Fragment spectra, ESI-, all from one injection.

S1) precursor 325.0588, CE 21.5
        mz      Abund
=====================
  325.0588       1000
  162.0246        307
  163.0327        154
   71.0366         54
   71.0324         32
Tentative composition C16H13N4S2-. RT 1361 s.

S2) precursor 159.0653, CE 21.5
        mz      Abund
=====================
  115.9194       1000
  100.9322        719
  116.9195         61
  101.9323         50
Reads as inorganic or metal-containing ion. Estimated probability 0.80. The spectrum may be mixed. RT 1361 s.

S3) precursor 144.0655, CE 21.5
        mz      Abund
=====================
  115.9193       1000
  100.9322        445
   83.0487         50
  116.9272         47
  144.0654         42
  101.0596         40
Reads as inorganic or metal-containing ion. Estimated probability 0.80. RT 1361 s.

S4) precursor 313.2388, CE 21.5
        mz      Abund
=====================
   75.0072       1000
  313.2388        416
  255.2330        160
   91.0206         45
Likely formula C18H34O4 ([M-H]-, ion C18H33O4-). Some main peaks are unassigned, so the spectrum may be mixed. RT 1361 s.

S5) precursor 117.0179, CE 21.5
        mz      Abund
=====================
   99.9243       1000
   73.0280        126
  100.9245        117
Reads as inorganic or metal-containing ion. Estimated probability 0.80. The spectrum may be mixed. RT 1361 s.

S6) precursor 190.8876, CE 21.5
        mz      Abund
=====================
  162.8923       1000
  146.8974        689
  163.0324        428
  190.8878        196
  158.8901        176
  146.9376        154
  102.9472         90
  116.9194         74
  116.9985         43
Reads as inorganic or metal-containing ion. Estimated probability 0.80. The spectrum may be mixed. RT 1362 s.

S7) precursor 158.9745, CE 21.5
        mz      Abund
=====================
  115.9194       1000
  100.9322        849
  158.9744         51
Reads as inorganic or metal-containing ion. Estimated probability 0.80. RT 1362 s.

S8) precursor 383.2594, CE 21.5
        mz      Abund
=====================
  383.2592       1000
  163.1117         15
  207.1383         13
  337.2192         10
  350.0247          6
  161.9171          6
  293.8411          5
Ion formula C25H35O3-; adduct and structure open. This scan alone may not settle the call. RT 1362 s.

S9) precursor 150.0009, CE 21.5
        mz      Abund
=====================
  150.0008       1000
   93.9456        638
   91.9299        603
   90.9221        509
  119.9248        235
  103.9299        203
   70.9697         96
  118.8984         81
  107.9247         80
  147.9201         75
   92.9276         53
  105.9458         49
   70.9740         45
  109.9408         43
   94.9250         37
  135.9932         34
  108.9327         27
Reads as inorganic or metal-containing ion. Estimated probability 0.80. The spectrum may be mixed. RT 1363 s.

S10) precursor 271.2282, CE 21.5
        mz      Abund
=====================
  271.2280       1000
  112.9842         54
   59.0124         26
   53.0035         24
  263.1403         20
Tentative composition C16H31O3-. This scan alone may not settle the call. RT 1363 s.

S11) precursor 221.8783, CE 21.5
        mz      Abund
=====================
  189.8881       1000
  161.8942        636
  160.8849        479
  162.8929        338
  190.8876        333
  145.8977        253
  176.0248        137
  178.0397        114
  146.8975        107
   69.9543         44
Reads as inorganic or metal-containing ion. Estimated probability 0.80. RT 1363 s.

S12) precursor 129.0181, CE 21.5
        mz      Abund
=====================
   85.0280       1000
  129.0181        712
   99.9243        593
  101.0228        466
Reads as inorganic or metal-containing ion. This scan alone may not settle the call. Estimated probability 0.78. The spectrum may be mixed. RT 1365 s.

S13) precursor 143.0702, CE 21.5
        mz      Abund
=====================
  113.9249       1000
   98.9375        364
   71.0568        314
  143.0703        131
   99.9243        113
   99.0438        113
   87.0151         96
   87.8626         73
Reads as inorganic or metal-containing ion. Estimated probability 0.80. The spectrum may be mixed. RT 1366 s.

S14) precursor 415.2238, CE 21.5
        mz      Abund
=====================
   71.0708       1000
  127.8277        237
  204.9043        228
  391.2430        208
Tentative composition C23H31N2O5-. This scan alone may not settle the call. RT 1368 s.

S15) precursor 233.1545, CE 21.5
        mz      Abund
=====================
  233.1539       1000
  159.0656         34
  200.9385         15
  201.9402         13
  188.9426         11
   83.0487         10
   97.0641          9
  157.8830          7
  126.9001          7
Reads as inorganic or metal-containing ion. This scan alone may not settle the call. Estimated probability 0.78. RT 1369 s.

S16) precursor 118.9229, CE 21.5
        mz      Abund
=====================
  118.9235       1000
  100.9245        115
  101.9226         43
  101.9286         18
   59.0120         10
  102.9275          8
Reads as inorganic or metal-containing ion. Estimated probability 0.65. The spectrum may be mixed. RT 1369 s.

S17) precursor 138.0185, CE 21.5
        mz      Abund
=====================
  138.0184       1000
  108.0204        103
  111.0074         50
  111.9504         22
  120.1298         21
Reads as inorganic or metal-containing ion. This scan alone may not settle the call. Estimated probability 0.78. RT 1369 s.

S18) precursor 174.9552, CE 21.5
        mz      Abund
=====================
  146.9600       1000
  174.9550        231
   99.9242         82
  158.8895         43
Reads as inorganic or metal-containing ion. Estimated probability 0.80. RT 1369 s.

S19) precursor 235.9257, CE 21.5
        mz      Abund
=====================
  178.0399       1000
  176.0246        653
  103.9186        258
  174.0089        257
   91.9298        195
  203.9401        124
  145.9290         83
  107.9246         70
Reads as inorganic or metal-containing ion. This scan alone may not settle the call. Estimated probability 0.78. RT 1370 s.

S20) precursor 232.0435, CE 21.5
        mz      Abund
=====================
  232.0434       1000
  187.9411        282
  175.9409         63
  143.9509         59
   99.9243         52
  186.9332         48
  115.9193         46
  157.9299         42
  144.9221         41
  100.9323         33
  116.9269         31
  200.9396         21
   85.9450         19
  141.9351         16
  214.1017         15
Reads as inorganic or metal-containing ion. Estimated probability 0.80. The spectrum may be mixed. RT 1370 s.

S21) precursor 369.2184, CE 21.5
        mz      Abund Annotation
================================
  295.1812       1000 C19H23N2O-
  233.1653        572 C14H21N2O-
   70.8993        329
   66.9535         58
Tentative composition C22H29N2O3-. Estimated probability 0.52. RT 1370 s.

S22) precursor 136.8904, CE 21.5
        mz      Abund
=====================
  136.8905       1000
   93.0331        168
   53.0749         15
Reads as inorganic or metal-containing ion. This scan alone may not settle the call. Estimated probability 0.78. RT 1371 s.

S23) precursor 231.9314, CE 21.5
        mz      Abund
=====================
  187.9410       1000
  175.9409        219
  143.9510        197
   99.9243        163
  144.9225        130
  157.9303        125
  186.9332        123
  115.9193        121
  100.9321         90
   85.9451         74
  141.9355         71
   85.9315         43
Reads as inorganic or metal-containing ion. Estimated probability 0.80. RT 1371 s.

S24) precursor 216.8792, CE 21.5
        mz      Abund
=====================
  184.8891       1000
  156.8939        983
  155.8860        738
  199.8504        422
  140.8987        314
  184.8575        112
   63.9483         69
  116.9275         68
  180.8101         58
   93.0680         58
Reads as inorganic or metal-containing ion. Estimated probability 0.80. RT 1371 s.

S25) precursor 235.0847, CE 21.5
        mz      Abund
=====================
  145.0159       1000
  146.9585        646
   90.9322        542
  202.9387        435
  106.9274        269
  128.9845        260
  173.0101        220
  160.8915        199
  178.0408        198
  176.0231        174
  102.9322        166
Reads as inorganic or metal-containing ion. This scan alone may not settle the call. Estimated probability 0.78. RT 1371 s.

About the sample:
Sample origin: Solanum lycopersicum
MS platform: Thermo Q Exactive Plus Orbitrap
Preparation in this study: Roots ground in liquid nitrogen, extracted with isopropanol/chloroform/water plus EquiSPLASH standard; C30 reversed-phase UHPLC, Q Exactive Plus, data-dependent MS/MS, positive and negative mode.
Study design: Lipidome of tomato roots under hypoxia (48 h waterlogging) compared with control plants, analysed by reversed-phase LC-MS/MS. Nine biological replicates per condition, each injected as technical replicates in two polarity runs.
This injection: strain: Moneymaker; treatment: control (no waterlogging); extract: isopropanol/chloroform/methanol lipid extraction; method: C30 reversed phase, negative mode; material: roots
Data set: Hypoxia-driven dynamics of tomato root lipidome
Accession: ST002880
